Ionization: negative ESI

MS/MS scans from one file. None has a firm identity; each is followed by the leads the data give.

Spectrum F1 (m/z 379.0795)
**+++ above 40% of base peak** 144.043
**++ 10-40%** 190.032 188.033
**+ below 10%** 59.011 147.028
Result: No confident formula. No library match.

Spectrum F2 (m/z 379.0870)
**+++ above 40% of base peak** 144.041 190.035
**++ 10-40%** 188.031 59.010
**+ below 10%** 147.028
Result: Tentative formulas, best first: C19H15N4O3S- (score 0.19, explains 80%). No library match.

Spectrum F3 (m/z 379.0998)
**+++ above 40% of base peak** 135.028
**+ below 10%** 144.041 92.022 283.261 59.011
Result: Tentative formulas, best first: C13H19N2O11- (score 0.23, explains 80%). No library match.
